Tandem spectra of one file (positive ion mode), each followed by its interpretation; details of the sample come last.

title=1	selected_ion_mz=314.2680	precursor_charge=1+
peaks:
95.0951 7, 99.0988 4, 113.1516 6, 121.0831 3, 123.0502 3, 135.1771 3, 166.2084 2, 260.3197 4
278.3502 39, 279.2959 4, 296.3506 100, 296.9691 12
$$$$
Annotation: Composition C18H36NO3+; not identified further. A better scan would help confirm this. Much of the strong signal is not assigned to this ion. Retention 23.7 min.

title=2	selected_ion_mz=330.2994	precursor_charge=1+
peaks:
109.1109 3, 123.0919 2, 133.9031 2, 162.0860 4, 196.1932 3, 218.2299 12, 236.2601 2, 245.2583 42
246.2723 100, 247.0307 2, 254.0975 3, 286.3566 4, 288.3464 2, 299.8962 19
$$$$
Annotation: Composition C19H40NO3+; not identified further. A better scan would help confirm this. Much of the strong signal is not assigned to this ion. Retention 23.4 min.

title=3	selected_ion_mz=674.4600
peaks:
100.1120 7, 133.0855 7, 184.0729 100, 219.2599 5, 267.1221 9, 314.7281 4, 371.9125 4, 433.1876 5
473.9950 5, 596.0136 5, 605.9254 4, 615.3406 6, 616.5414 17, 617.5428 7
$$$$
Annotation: Candidate ion formulas, none certain: C39H64NO8+ (score 0.13, explains 46%). Low-mass fragments fit 100.1120 C6H14N+. Retention 23.8 min.

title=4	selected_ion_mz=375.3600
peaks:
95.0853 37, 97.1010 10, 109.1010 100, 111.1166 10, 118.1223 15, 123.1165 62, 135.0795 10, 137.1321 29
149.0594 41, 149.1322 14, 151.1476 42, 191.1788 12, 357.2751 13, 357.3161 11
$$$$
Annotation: Best ion formula, uncertain: C26H47O+. Retention 23.5 min.
Peak assignments: 95.0853 C7H11+; 97.1010 C7H13+; 109.1010 C8H13+; 111.1166 C8H15+; 123.1165 C9H15+; 135.0795 C9H11O+; 137.1321 C10H17+; 149.1322 C11H17+; 151.1476 C11H19+; 191.1788 C14H23+

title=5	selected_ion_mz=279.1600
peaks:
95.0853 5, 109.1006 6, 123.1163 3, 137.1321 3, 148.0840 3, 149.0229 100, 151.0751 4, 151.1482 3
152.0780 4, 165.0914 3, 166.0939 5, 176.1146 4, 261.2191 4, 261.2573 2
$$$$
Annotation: Likely formula C16H22O4 ([M+H]+, ion C16H23O4+). Likely class: Benzene and substituted derivatives. Retention 23.5 min.
Possible structures for C16H22O4 [M+H]+ (probability): Dibutyl phthalate, CCCCOC(=O)c1ccccc1C(=O)OCCCC 0.30; Diisobutyl phthalate, CC(C)COC(=O)c1ccccc1C(=O)OCC(C)C 0.07; MEHP, CCCCC(CC)COC(=O)c1ccccc1C(=O)O 0.05; something else 0.58
Peak assignments: 95.0853 C7H11+; 109.1006 C8H13+; 149.0229 C8H5O3+

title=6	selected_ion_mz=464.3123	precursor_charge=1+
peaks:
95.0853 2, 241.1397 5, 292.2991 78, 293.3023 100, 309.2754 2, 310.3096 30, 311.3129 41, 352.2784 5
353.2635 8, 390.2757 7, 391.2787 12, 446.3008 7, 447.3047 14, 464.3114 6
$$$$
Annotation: Composition C23H47NO6P+; not identified further. A better scan would help confirm this. Retention 23.3 min.

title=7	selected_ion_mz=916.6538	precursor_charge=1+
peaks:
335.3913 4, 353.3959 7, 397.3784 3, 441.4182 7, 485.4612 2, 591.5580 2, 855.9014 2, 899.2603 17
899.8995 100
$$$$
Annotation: Best ion formula, uncertain: C46H94NO16+. A better scan would help confirm this. Much of the strong signal is not assigned to this ion. Retention 23.8 min.

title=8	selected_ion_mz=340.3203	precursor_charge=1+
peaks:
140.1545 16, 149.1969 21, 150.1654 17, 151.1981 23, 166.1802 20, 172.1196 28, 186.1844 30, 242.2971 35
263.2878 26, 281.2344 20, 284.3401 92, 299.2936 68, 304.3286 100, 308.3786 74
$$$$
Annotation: Best ion formula, uncertain: C21H42NO2+. Much of the strong signal is not assigned to this ion. Retention 23.4 min.

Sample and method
Sample origin: Homo sapiens
Acquired on: LTQ Orbitrap Velos
Treatment: mock infection
Method: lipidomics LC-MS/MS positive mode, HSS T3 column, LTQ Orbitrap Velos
Time: 0 h
Material: primary human airway epithelial cells
Data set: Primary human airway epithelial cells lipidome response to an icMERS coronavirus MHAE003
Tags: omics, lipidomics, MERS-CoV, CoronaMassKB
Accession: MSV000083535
